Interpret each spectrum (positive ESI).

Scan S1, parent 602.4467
1. 57.070=14 (C4H9+)
2. 71.086=32 (C5H11+)
3. 73.065=9 (C4H9O+)
4. 85.101=20 (C6H13+)
5. 87.044=7 (C4H7O2+)
6. 89.060=100 (C4H9O2+)
7. 117.091=8 (C6H13O2+)
8. 127.148=4
9. 133.086=51 (C6H13O3+)
10. 171.174=5 (C11H23O+)
11. 177.112=18 (C8H17O4+)
12. 215.200=10 (C13H27O2+)
13. 221.138=4 (C10H21O5+)
14. 259.227=6 (C15H31O3+)
15. 585.421=8 (C29H61O11+)
16. 602.448=6 (precursor)
Tentatively CCCCCCCCCOCCOCCOCCOCCOCCOCCOCCOCCOCCOCCO (C29H60O11, [M+NH4]+). Likely class: Organooxygen compounds. Elutes at 6.1 min.
Candidates for C29H60O11 [M+NH4]+, with the chance of each: CCCCCCCCCOCCOCCOCCOCCOCCOCCOCCOCCOCCOCCO: 0.60 | none of these: 0.40

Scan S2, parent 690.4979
1. 57.070=15 (C4H9+)
2. 71.086=33 (C5H11+)
3. 73.065=9 (C4H9O+)
4. 85.101=19 (C6H13+)
5. 87.044=11 (C4H7O2+)
6. 89.060=100 (C4H9O2+)
7. 117.091=10 (C6H13O2+)
8. 127.148=4
9. 131.070=3
10. 133.086=50 (C6H13O3+)
11. 171.174=4 (C11H23O+)
12. 177.112=20 (C8H17O4+)
13. 215.200=9 (C13H27O2+)
14. 221.138=4 (C10H21O5+)
15. 259.227=6 (C15H31O3+)
16. 673.473=4 (C33H69O13+)
17. 690.499=5 (precursor)
Tentatively CCCCCCCCCOCCOCCOCCOCCOCCOCCOCCOCCOCCOCCOCCOCCO (C33H68O13, [M+NH4]+). Likely class: Organooxygen compounds. Elutes at 6.2 min.
Candidates for C33H68O13 [M+NH4]+, with the chance of each: CCCCCCCCCOCCOCCOCCOCCOCCOCCOCCOCCOCCOCCOCCOCCO: 0.53 | none of these: 0.47

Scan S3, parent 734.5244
1. 57.070=14 (C4H9+)
2. 59.049=8 (C3H7O+)
3. 71.086=32 (C5H11+)
4. 73.065=9 (C4H9O+)
5. 85.101=19 (C6H13+)
6. 87.044=12 (C4H7O2+)
7. 89.060=100 (C4H9O2+)
8. 117.091=13 (C6H13O2+)
9. 127.148=3
10. 130.086=3
11. 131.070=3
12. 133.086=51 (C6H13O3+)
13. 171.174=4 (C11H23O+)
14. 177.112=19 (C8H17O4+)
15. 215.200=8 (C13H27O2+)
16. 221.138=4
17. 259.227=6 (C15H31O3+)
18. 717.499=3
19. 734.527=5 (precursor)
Tentatively CCCCCCCCCOCCOCCOCCOCCOCCOCCOCCOCCOCCOCCOCCOCCOCCO or a related isomer (C35H72O14, [M+NH4]+). Elutes at 6.2 min.
Candidates for C35H72O14 [M+NH4]+, with the chance of each: CCCCCCCCCOCCOCCOCCOCCOCCOCCOCCOCCOCCOCCOCCOCCOCCO: 0.40 | none of these: 0.60

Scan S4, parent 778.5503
1. 57.070=14 (C4H9+)
2. 69.070=4
3. 71.086=31 (C5H11+)
4. 73.065=10 (C4H9O+)
5. 85.101=20 (C6H13+)
6. 87.044=14 (C4H7O2+)
7. 89.060=100 (C4H9O2+)
8. 117.091=10 (C6H13O2+)
9. 127.148=3
10. 130.086=4
11. 131.070=4
12. 133.086=51 (C6H13O3+)
13. 177.112=17 (C8H17O4+)
14. 215.200=8 (C13H27O2+)
15. 221.138=3
16. 259.227=5 (C15H31O3+)
17. 778.553=4 (precursor)
Tentatively CCCCCCCCCOCCOCCOCCOCCOCCOCCOCCOCCOCCOCCOCCOCCOCCOCCO or a related isomer (C37H76O15, [M+NH4]+). Elutes at 6.2 min.
Candidates for C37H76O15 [M+NH4]+, with the chance of each: CCCCCCCCCOCCOCCOCCOCCOCCOCCOCCOCCOCCOCCOCCOCCOCCOCCO: 0.38 | none of these: 0.62

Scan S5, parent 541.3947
1. 57.070=15 (C4H9+)
2. 67.054=3
3. 69.070=4
4. 71.086=34 (C5H11+)
5. 73.065=7 (C4H9O+)
6. 83.085=3
7. 85.101=21 (C6H13+)
8. 87.044=7 (C4H7O2+)
9. 89.060=100 (C4H9O2+)
10. 97.101=5 (C7H13+)
11. 107.070=3
12. 109.101=5 (C8H13+)
13. 117.091=6 (C6H13O2+)
14. 125.096=7 (C8H13O+)
15. 130.086=7
16. 133.086=46 (C6H13O3+)
17. 171.174=3
18. 177.112=13 (C8H17O4+)
19. 189.112=6 (C9H17O4+)
20. 215.200=5 (C13H27O2+)
21. 227.127=4
Tentatively CCCCCCCCCOCCOCCOCCOCCOCCOCCOCCOCCOCCO or a related isomer (C27H56O10, [M+H]+). Likely class: Organooxygen compounds. Elutes at 6.2 min.
Candidates for C27H56O10 [M+H]+, with the chance of each: CCCCCCCCCOCCOCCOCCOCCOCCOCCOCCOCCOCCO: 0.41 | none of these: 0.59

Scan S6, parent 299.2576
1. 55.055=34 (C4H7+)
2. 57.070=98 (C4H9+)
3. 67.054=41 (C5H7+)
4. 69.070=62 (C5H9+)
5. 71.086=99 (C5H11+)
6. 81.070=100 (C6H9+)
7. 83.085=100 (C6H11+)
8. 85.101=38 (C6H13+)
9. 93.070=18 (C7H9+)
10. 95.085=97 (C7H11+)
11. 97.101=80 (C7H13+)
12. 99.091=18
13. 100.076=31
14. 107.085=26 (C8H11+)
15. 109.101=60 (C8H13+)
16. 111.117=40 (C8H15+)
17. 119.085=18 (C9H11+)
18. 121.101=22 (C9H13+)
19. 123.117=42 (C9H15+)
20. 133.101=30 (C10H13+)
21. 135.117=16 (C10H15+)
22. 137.133=20 (C10H17+)
23. 141.127=52 (C9H17O+)
24. 147.117=21 (C11H15+)
25. 149.132=15 (C11H17+)
26. 151.112=15 (C10H15O+)
27. 155.143=53 (C10H19O+)
28. 161.132=20 (C12H17+)
29. 163.148=14 (C12H19+)
30. 229.122=63
31. 245.226=43 (C18H29+)
32. 253.252=21 (C17H33O+)
33. 257.153=13
34. 263.237=40 (C18H31O+)
35. 281.247=23 (C18H33O2+)
36. 299.258=44 (precursor)
Likely formula C18H34O3 ([M+H]+, ion C18H35O3+). Likely class: Fatty Acyls. Elutes at 6.2 min.
Candidates for C18H34O3 [M+H]+, with the chance of each: 9-Oxooctadecanoic acid, CCCCCCCCCC(=O)CCCCCCCC(=O)O: 0.30 | 10-Oxooctadecanoic acid, CCCCCCCCC(=O)CCCCCCCCC(=O)O: 0.05 | FA 18:1+1O, CCCCCCCCC1OC1CCCCCCCC(=O)O: 0.04 | none of these: 0.61

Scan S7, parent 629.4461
1. 57.070=15 (C4H9+)
2. 59.049=4 (C3H7O+)
3. 69.070=4 (C5H9+)
4. 71.086=32 (C5H11+)
5. 73.065=7 (C4H9O+)
6. 83.086=4
7. 85.101=19 (C6H13+)
8. 87.044=11 (C4H7O2+)
9. 89.060=100 (C4H9O2+)
10. 97.101=4 (C7H13+)
11. 107.085=3
12. 109.101=4
13. 117.091=7 (C6H13O2+)
14. 125.096=7 (C8H13O+)
15. 127.148=3
16. 130.086=5
17. 133.086=48 (C6H13O3+)
18. 177.112=13 (C8H17O4+)
19. 189.112=6 (C9H17O4+)
20. 197.190=3
21. 199.169=25 (C12H23O2+)
22. 215.200=5 (C13H27O2+)
23. 227.127=9 (C12H19O4+)
Tentatively CCCCCCCCCOCCOCCOCCOCCOCCOCCOCCOCCOCCOCCOCCO or a related isomer (C31H64O12, [M+H]+). Elutes at 6.2 min.
Candidates for C31H64O12 [M+H]+, with the chance of each: CCCCCCCCCOCCOCCOCCOCCOCCOCCOCCOCCOCCOCCOCCO: 0.38 | none of these: 0.62

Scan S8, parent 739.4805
1. 55.055=2 (C4H7+)
2. 67.054=1 (C5H7+)
3. 81.070=1 (C6H9+)
4. 83.049=1 (C5H7O+)
5. 83.085=2 (C6H11+)
6. 89.060=2 (C4H9O2+)
7. 93.070=1 (C7H9+)
8. 95.085=1 (C7H11+)
9. 97.101=1 (C7H13+)
10. 101.060=1 (C5H9O2+)
11. 107.085=1 (C8H11+)
12. 109.101=1 (C8H13+)
13. 111.044=3 (C6H7O2+)
14. 111.080=1 (C7H11O+)
15. 123.081=1 (C8H11O+)
16. 125.096=2 (C8H13O+)
17. 127.075=1 (C7H11O2+)
18. 129.054=1 (C6H9O3+)
19. 140.068=1
20. 149.096=1 (C10H13O+)
21. 155.070=12 (C8H11O3+)
22. 156.074=1
23. 167.106=1 (C10H15O2+)
24. 173.081=7 (C8H13O4+)
25. 189.112=1 (C9H17O4+)
26. 199.096=1 (C10H15O4+)
27. 208.102=1
28. 217.107=6 (C10H17O5+)
29. 227.127=2 (C12H19O4+)
30. 369.152=2
31. 389.180=1 (C18H29O9+)
32. 395.166=2
33. 433.207=2
34. 541.226=1
35. 567.241=2
36. 739.481=100 (precursor)
Likely formula C35H72O14 ([M+Na]+, ion C35H72NaO14+). This ion alone may not settle the call. Elutes at 6.2 min.

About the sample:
Source given for the study: built environment
Instrument: Q Exactive
Preparation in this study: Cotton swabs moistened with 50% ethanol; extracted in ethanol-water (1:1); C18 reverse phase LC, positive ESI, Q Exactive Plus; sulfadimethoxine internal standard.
Sample: extract: 50% ethanol; surface location: elevatorFloor; material: linoleum surface swab; method: C18 positive ESI Q Exactive Plus; setting: research building
Study: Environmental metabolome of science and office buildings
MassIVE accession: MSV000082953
